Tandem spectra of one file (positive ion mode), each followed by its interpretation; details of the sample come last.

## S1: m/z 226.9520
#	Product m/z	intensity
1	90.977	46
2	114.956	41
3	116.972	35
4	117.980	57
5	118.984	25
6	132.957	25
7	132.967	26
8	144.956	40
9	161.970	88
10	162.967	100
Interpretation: Likely inorganic or metal-containing ion. Confidence 0.80. Eluted at 13.1 min.

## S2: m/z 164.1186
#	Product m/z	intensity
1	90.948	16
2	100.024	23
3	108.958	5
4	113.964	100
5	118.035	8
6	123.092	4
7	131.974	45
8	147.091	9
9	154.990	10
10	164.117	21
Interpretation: Best ion formula, uncertain: C9H14N3+. This scan alone may not settle the call. Some main peaks are unassigned, so the spectrum may be mixed. Eluted at 13.1 min.

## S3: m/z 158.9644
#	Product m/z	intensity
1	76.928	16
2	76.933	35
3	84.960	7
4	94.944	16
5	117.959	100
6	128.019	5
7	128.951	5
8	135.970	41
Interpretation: Likely inorganic or metal-containing ion. Confidence 0.80. Eluted at 13.1 min.

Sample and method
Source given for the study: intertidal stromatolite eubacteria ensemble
Instrument: Q Exactive
Preparation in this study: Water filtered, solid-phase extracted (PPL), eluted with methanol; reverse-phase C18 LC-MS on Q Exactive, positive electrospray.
This injection: material: pool water (dissolved organic matter); site: S10; method: C18 reverse phase, positive ESI, Q Exactive; setting: stromatolite barrage pool
Dataset: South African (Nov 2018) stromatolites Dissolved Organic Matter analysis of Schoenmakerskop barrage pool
